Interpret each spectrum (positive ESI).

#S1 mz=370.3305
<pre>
1. 370.3309 | 134 [C22H44NO3+ precursor]
2. 329.6915 | 67
3. 324.3281 | 231
4. 251.1994 | 67
5. 245.2206 | 58
6. 177.1105 | 93
7. 133.1037 | 121
8. 132.1012 | 999 [C6H14NO2+]
9. 118.0865 | 145 [C5H12NO2+]
10. 88.9685 | 54
11. 86.0965 | 878 [C5H12N+]
12. 85.0658 | 65
13. 84.0879 | 63
14. 83.0838 | 60
</pre>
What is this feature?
Ion formula C22H44NO3+; adduct and structure open. A better scan would help confirm this. Observed at 451 s.

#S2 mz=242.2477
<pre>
1. 242.2472 | 999 [C15H32NO+ precursor]
2. 141.1575 | 119
3. 85.1013 | 222 [C6H13+]
</pre>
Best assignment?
Ion formula C15H32NO+; adduct and structure open. A better scan would help confirm this. Observed at 447 s.

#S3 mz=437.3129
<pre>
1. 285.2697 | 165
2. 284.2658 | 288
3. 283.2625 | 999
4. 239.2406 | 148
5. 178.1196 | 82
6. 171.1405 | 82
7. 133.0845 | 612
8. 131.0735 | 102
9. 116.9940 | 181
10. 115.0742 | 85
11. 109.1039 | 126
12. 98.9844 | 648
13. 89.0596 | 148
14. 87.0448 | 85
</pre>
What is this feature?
Best ion formula, uncertain: C22H45O8+. A better scan would help confirm this. Observed at 444 s.

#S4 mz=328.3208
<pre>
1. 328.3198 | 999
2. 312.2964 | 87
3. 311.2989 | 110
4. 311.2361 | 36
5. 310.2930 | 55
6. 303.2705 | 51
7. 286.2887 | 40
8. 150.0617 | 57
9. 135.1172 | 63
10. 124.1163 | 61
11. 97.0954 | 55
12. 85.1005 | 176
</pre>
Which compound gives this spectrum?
Ion formula C20H42NO2+; adduct and structure open. Observed at 444 s.

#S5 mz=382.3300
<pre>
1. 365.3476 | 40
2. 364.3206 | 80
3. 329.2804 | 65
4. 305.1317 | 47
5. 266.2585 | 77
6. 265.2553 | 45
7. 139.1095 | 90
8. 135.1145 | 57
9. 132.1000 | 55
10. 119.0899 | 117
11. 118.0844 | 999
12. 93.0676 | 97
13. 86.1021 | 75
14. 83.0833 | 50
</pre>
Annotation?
Ion formula C23H44NO3+; adduct and structure open. A better scan would help confirm this. Some main peaks are unassigned, so the spectrum may be mixed. Observed at 447 s.

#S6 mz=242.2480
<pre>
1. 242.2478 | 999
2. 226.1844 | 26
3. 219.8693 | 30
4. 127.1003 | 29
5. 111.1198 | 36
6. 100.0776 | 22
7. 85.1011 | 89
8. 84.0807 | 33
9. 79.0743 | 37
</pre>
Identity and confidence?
Best ion formula, uncertain: C15H32NO+. Observed at 453 s.

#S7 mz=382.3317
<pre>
1. 382.3278 | 432 [C23H44NO3+ precursor]
2. 380.3765 | 64
3. 378.7131 | 64
4. 336.3312 | 151
5. 233.8063 | 50
6. 221.1387 | 46
7. 219.2115 | 46 [C16H27+]
8. 177.1657 | 53
9. 163.1432 | 85
10. 127.1104 | 48
11. 123.0469 | 59
12. 119.0871 | 57
13. 118.0867 | 999 [C5H12NO2+]
14. 93.0659 | 59
</pre>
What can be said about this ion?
Probably FA 18:1 amide of valine, C23H43NO3, as [M+H]+. A better scan would help confirm this. Observed at 449 s.

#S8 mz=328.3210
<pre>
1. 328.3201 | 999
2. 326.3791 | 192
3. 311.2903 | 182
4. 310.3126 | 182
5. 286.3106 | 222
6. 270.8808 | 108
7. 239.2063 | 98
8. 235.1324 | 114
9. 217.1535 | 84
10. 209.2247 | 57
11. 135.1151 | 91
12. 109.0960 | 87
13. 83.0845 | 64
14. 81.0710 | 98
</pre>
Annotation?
[M+H]+ of C20H41NO2; a weak lead is NAE 18:0, CCCCCCCCCCCCCCCCCC(=O)NCCO or something close to it. Observed at 445 s.

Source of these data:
Sample origin: Homo sapiens
MS platform: maXis impact HD
Sample: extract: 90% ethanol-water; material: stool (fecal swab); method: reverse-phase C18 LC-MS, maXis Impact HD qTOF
Study: American Gut Phase 1 - Metabolomics
